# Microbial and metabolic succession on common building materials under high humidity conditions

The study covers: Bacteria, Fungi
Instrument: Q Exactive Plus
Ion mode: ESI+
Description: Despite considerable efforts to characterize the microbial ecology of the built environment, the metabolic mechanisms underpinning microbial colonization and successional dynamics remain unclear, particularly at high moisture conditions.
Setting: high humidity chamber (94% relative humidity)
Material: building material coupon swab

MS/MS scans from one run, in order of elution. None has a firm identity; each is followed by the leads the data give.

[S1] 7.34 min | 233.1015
57.070; 10 (C4H9+) | 69.070; 14 (C5H9+) | 81.070; 10 (C6H9+) | 95.086; 13 (C7H11+) | 111.044; 15 (C6H7O2+) | 111.117; 11 (C8H15+) | 123.080; 54 (C8H11O+) | 135.080; 46 (C9H11O+ (loss of CH6O5)) | 151.075; 86 (C9H11O2+ (loss of CH6O4)) | 153.090; 9 (C9H13O2+ (loss of CH4O4)) | 155.070; 16 (C8H11O3+ (loss of C2H6O3)) | 169.085; 14 (C9H13O3+ (loss of CH2O2 + H2O)) | 173.080; 62 (C8H13O4+ (loss of C2H4O2)) | 179.070; 29 (C10H11O3+ (loss of 3 H2O)) | 181.086; 9 | 197.081; 16 (C10H13O4+ (loss of 2 H2O)) | 199.097; 17 | 217.106; 100
C10H17O6+; most likely C10H16O6 as [M+H]+. No structure assigned.

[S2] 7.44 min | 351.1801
74.097; 3 (C4H12N+) | 245.102; 2 (C12H13N4O2+) | 260.125; 9 (C13H16N4O2+•) | 283.118; 53 (C15H15N4O2+ (loss of C5H8)) | 284.122; 4 | 351.180; 100 (C20H23N4O2+ precursor)
Best ion formula, uncertain: C20H23N4O2+.
Ranked candidates for C20H22N4O2 [M+H]+: CNc1nc(C)c2cc(-c3cccc(O)c3)c(=O)n(C3CCCC3)c2n1: 0.12; not listed: 0.88

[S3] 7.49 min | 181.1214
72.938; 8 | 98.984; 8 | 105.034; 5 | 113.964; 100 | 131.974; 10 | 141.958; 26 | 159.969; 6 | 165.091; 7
Ion formula C11H17O2+; adduct and structure open. A better scan would help confirm this. Some main peaks are unassigned, so the spectrum may be mixed.

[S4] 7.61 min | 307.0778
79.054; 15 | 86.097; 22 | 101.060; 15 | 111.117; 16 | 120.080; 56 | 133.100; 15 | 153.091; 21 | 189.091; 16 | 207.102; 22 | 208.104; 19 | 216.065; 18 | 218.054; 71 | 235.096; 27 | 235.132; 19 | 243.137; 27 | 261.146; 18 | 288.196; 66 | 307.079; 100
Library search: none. No confident formula. Small ions: 101.060 C5H9O2+, 86.097 C5H12N+, 79.054 C6H7+.

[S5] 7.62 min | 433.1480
107.049; 5 (C7H7O+) | 167.070; 38 (C9H11O3+) | 181.049; 100 (C9H9O4+) | 193.086; 15 (C11H13O3+) | 221.080; 84 (C12H13O4+) | 222.084; 4 | 249.075; 14 (C13H13O5+) | 403.139; 14 (C21H23O8+ (loss of CH2O))
Best ion formula, uncertain: C22H25O9+.

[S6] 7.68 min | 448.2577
161.096; 1 (C11H13O+) | 163.109; 1 | 189.090; 1 (C12H13O2+) | 253.099; 1 | 297.162; 1 (C23H21+) | 320.038; 1 | 403.237; 6 (C26H31N2O2+ (loss of CH3NO)) | 404.238; 2 | 420.263; 22 (C26H34N3O2+ (loss of CO)) | 421.266; 2 | 432.748; 1 | 448.259; 100 (C27H34N3O3+ precursor)
Best ion formula, uncertain: C27H34N3O3+.
Ranked candidates for C27H33N3O3 [M+H]+: Marcfortine C, CC1(C)C=Cc2c(ccc3c2NC(=O)C32CC34CN5CCCCC5(CC3C2(C)C)C(=O)N4)O1: 0.34; Peniciherquamide C, CC1CCN2CC34Cc5c([nH]c6c7c(ccc56)OC(C)(C)CC7=O)C(C)(C)C3CC12C(=O)N4: 0.04; not listed: 0.62

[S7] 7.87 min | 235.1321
59.050; 26 (C3H7O+) | 87.044; 15 (C4H7O2+) | 95.086; 41 (C7H11+) | 105.070; 28 (C8H9+) | 107.086; 30 (C8H11+) | 109.101; 52 (C8H13+) | 119.086; 26 (C9H11+) | 155.106; 100 (C9H15O2+ (loss of C5H4O)) | 156.110; 15 | 159.065; 35 | 173.117; 29 | 191.144; 15 (C13H19O+ (loss of CO2)) | 201.128; 28 | 201.164; 25 | 219.065; 38 | 219.101; 15 (C13H15O3+ (loss of CH4)) | 219.138; 41 | 219.174; 15
C14H19O3+; most likely C14H18O3 as [M+H]+. No structure assigned.

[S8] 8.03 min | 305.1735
69.070; 100 (C5H9+) | 93.070; 12 (C7H9+) | 95.086; 14 (C7H11+) | 111.117; 95 (C8H15+) | 112.121; 13 | 137.059; 12 (C8H9O2+) | 149.096; 24 (C10H13O+) | 167.106; 12 (C10H15O2+) | 177.090; 23 (C11H13O2+) | 195.101; 14 (C11H15O3+) | 205.123; 14 (C13H17O2+) | 223.131; 34 | 241.122; 23 (C16H17O2+ (loss of C2H8O2)) | 241.160; 23 | 259.133; 15 (C16H19O3+ (loss of C2H6O)) | 259.169; 22 (C17H23O2+ (loss of CH2O2)) | 287.164; 12 (C18H23O3+ (loss of H2O)) | 305.175; 12 (C18H25O4+ precursor)
C18H25O4+; most likely C18H24O4 as [M+H]+. No structure assigned.

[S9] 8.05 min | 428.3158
72.921; 2 | 109.101; 4 (C8H13+) | 115.155; 2 | 136.116; 2 | 149.044; 2 | 149.060; 2 (C9H9O2+) | 180.981; 2 | 319.152; 3 | 323.729; 2 | 409.778; 2 | 410.305; 13 (C27H40NO2+ (loss of H2O)) | 428.315; 100 (C27H42NO3+ precursor)
Best ion formula, uncertain: C27H42NO3+. A better scan would help confirm this.
Ranked candidates for C27H41NO3 [M+H]+: CC(C)=CC=CC(C)C1CCC2(C)CC3C4=C(CCC12)C(=O)N(CCO)C4CC3(C)O: 0.17; not listed: 0.83

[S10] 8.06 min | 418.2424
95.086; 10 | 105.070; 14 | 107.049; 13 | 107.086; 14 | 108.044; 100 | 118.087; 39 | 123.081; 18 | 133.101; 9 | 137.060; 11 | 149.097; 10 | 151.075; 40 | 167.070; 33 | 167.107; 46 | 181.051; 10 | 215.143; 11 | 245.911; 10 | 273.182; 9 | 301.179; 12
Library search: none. No confident formula. Small ions: 133.101 C10H13+, 123.081 C8H11O+, 118.087 C5H12NO2+, 108.044 C6H6NO+, 107.086 C8H11+, 107.049 C7H7O+, 105.070 C8H9+, 95.086 C7H11+.

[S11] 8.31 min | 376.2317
81.070; 23 (C6H9+) | 95.086; 27 (C7H11+) | 107.086; 28 (C8H11+) | 109.101; 13 (C8H13+) | 125.096; 13 (C8H13O+) | 137.059; 100 (C8H9O2+) | 138.062; 13 | 139.111; 14 (C9H15O+) | 151.075; 26 (C9H11O2+) | 153.090; 31 (C9H13O2+) | 167.106; 14 (C10H15O2+) | 189.091; 13 (C12H13O2+) | 259.168; 58 (C17H23O2+) | 277.179; 40 (C17H25O3+ (loss of CH9NO4)) | 287.163; 28 (C18H23O3+ (loss of H11NO4)) | 295.189; 13 (C17H27O4+ (loss of CH7NO3)) | 305.174; 36 (C18H25O4+ (loss of H9NO3)) | 323.183; 13 (C18H27O5+ (loss of 2 H2O + NH3))
Best ion formula, uncertain: C18H34NO7+.

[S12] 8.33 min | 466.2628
69.034; 100 (C4H5O+) | 81.071; 7 (C6H9+) | 87.044; 11 (C4H7O2+) | 95.031; 6 | 111.044; 26 (C6H7O2+) | 123.080; 7 (C8H11O+) | 137.060; 10 (C8H9O2+) | 187.097; 51 (C9H15O4+) | 194.143; 6 | 227.127; 9 (C12H19O4+) | 245.137; 98 (C12H21O5+) | 246.142; 6 | 283.093; 7 | 350.691; 6 | 373.184; 10 (C18H29O8+ (loss of C3H11NO2)) | 431.226; 8 (C21H35O9+ (loss of H2O + NH3)) | 431.675; 7 | 454.092; 7
Best ion formula, uncertain: C21H40NO10+.

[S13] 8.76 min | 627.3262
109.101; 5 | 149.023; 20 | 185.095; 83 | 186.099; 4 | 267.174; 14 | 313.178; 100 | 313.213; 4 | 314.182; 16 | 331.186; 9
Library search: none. Formula candidates: C34H47N2O9+ (score 0.09, explains 89%). Small ions: 109.101 C8H13+.

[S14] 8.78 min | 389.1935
67.055; 6 (C5H7+) | 81.070; 6 (C6H9+) | 95.086; 7 (C7H11+) | 111.044; 6 (C6H7O2+) | 114.091; 13 | 121.101; 6 (C9H13+) | 125.149; 5 | 129.054; 7 (C6H9O3+) | 149.096; 7 (C10H13O+) | 161.097; 6 (C11H13O+) | 187.148; 6 (C14H19+) | 190.801; 6 | 203.106; 100 (C13H15O2+) | 285.184; 9 | 349.142; 29 | 353.178; 19 | 354.178; 10 | 389.193; 28 (C20H30NaO6+ precursor)
C20H30NaO6+; most likely C20H30O6 as [M+Na]+. No structure assigned. Class: Prenol lipids. This ion alone may not settle the call.

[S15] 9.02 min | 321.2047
149.096; 30 (C10H13O+) | 161.059; 40 (C10H9O2+) | 171.116; 40 (C13H15+) | 173.096; 25 (C12H13O+) | 189.127; 51 (C13H17O+) | 195.117; 37 | 199.112; 26 | 241.159; 31 (C17H21O+ (loss of C2H8O3)) | 251.179; 73 | 257.190; 81 (C18H25O+ (loss of CH2O2 + H2O)) | 259.169; 34 (C17H23O2+ (loss of C2H6O2)) | 269.189; 51 | 275.200; 100 (C18H27O2+ (loss of CH2O2)) | 285.184; 24 (C19H25O2+ (loss of 2 H2O)) | 299.199; 85 | 303.194; 33 (C19H27O3+ (loss of H2O)) | 317.211; 57 | 321.204; 25 (C19H29O4+ precursor)
C19H29O4+; most likely C19H28O4 as [M+H]+. No structure assigned.
Ranked candidates for C19H28O4 [M+H]+: Atractyligenin, C=C1C2CCC3C4(C)CC(O)CC(C(=O)O)C4CCC3(C2)C1O: 0.33; CC12C(=O)OC(=O)CC1CCC1C2CCC2(C)C1CCC2(C)O: 0.04; not listed: 0.63

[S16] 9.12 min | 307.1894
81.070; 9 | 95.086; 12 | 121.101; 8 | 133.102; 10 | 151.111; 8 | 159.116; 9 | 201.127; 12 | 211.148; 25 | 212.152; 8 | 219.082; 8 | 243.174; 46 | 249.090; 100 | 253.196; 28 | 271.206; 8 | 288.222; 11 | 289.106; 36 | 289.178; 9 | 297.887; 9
C18H27O4+; most likely C18H26O4 as [M+H]+. No structure assigned. Some main peaks are unassigned, so the spectrum may be mixed.

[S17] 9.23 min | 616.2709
55.055; 16 (C4H7+) | 69.070; 14 (C5H9+) | 83.049; 28 (C5H7O+) | 95.086; 14 (C7H11+) | 97.065; 15 (C6H9O+) | 97.101; 7 (C7H13+) | 109.101; 14 (C8H13+) | 263.143; 6 (C19H19O+) | 275.142; 6 (C20H19O+) | 291.139; 30 (C20H19O2+) | 293.153; 21 (C20H21O2+) | 303.137; 8 (C21H19O2+) | 309.148; 18 (C20H21O3+) | 321.145; 41 | 333.148; 13 (C22H21O3+) | 339.158; 15 (C21H23O4+) | 339.288; 100 | 439.176; 7 (C25H27O7+)
Best ion formula, uncertain: C32H42NO11+.

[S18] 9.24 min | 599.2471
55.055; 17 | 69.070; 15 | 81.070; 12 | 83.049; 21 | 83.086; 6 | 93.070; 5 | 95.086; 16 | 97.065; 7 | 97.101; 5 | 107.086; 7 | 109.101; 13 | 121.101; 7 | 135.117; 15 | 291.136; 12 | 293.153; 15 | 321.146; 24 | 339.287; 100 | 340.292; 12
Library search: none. No confident formula. Small ions: 135.117 C10H15+, 121.101 C9H13+, 109.101 C8H13+, 107.086 C8H11+, 97.101 C7H13+, 97.065 C6H9O+, 95.086 C7H11+, 93.070 C7H9+, 83.086 C6H11+, 83.049 C5H7O+, 81.070 C6H9+, 69.070 C5H9+, 55.055 C4H7+.

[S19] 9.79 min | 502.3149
67.055; 6 (C5H7+) | 89.060; 6 | 95.086; 9 (C7H11+) | 109.102; 21 (C8H13+) | 137.097; 6 (C9H13O+) | 155.106; 10 (C9H15O2+) | 165.092; 5 | 185.096; 48 (C13H13O+) | 187.111; 36 (C13H15O+) | 203.106; 5 (C13H15O2+) | 236.150; 15 (C10H22NO5+) | 237.152; 9 | 253.196; 5 (C19H25+) | 267.175; 7 (C19H23O+) | 313.178; 100 (C20H25O3+) | 314.182; 15 | 315.196; 9 (C20H27O3+) | 467.280; 21 (C29H39O5+ (loss of H2O + NH3))
Best ion formula, uncertain: C29H44NO6+.

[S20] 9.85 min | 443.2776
81.071; 4 (C6H9+) | 82.916; 4 | 89.060; 5 | 93.005; 4 | 95.086; 5 (C7H11+) | 109.101; 5 (C8H13+) | 121.020; 5 | 121.101; 4 (C9H13+) | 187.075; 36 (C12H11O2+) | 203.106; 100 (C13H15O2+) | 204.109; 5 | 223.132; 6 (C13H19O3+) | 293.211; 19 (C18H29O3+)
Best ion formula, uncertain: C27H39O5+.
Ranked candidates for C27H38O5 [M+H]+: CC(C)=CCCC(=CCCC(C)=CCCC(C)(O)C1Cc2cc(O)cc(C)c2O1)C(=O)O: 0.16; CC(C)=CCCC(=CCCC(C)=CCCC1(C)Oc2c(C)cc(O)cc2CC1O)C(=O)O: 0.10; CC(C)=CCCC(=CCCC(C)=CCCC(C)(O)C=Cc1cc(O)c(C)cc1O)C(=O)O: 0.09; not listed: 0.65

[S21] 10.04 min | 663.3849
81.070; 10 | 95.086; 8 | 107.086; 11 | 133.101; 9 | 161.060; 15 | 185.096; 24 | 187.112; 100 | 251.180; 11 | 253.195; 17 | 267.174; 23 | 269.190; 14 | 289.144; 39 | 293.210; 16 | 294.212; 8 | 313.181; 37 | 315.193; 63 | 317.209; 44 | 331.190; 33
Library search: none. No confident formula. Small ions: 133.101 C10H13+, 107.086 C8H11+, 95.086 C7H11+, 81.070 C6H9+.

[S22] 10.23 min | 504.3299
71.086; 5 (C5H11+) | 81.070; 10 (C6H9+) | 95.086; 7 (C7H11+) | 109.101; 7 (C8H13+) | 147.117; 5 (C11H15+) | 187.111; 35 (C13H15O+) | 211.148; 28 (C16H19+) | 245.226; 6 (C18H29+) | 253.194; 100 (C19H25+) | 254.198; 16 | 269.190; 7 (C19H25O+) | 299.200; 45 (C20H27O2+) | 315.194; 8 (C20H27O3+) | 387.930; 5
Best ion formula, uncertain: C29H46NO6+.

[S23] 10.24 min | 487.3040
67.055; 7 (C5H7+) | 80.098; 5 | 81.070; 8 (C6H9+) | 95.086; 11 (C7H11+) | 105.070; 5 (C8H9+) | 109.101; 5 (C8H13+) | 148.816; 6 | 187.111; 100 (C13H15O+) | 203.107; 7 (C13H15O2+) | 269.190; 10 (C19H25O+) | 285.049; 6 | 299.259; 7 (C18H35O3+) | 315.196; 10 (C20H27O3+) | 317.051; 5
Best ion formula, uncertain: C29H43O6+.

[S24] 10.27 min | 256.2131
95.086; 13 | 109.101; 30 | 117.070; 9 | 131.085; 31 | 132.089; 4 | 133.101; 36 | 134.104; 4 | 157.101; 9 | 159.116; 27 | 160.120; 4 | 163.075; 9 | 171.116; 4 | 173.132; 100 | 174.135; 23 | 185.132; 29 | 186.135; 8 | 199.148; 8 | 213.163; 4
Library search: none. No confident formula.

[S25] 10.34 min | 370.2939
67.055; 12 (C5H7+) | 81.070; 19 (C6H9+) | 93.070; 12 (C7H9+) | 95.086; 12 (C7H11+) | 107.086; 9 (C8H11+) | 109.101; 10 (C8H13+) | 121.101; 13 (C9H13+) | 135.117; 9 (C10H15+) | 149.133; 7 (C11H17+) | 179.106; 36 (C11H15O2+) | 187.111; 100 (C13H15O+) | 188.116; 10 | 191.106; 79 (C12H15O2+) | 192.109; 21 | 243.210; 13 (C18H27+) | 261.222; 11 (C18H29O+) | 269.187; 12 | 329.212; 14
Best ion formula, uncertain: C21H40NO4+.
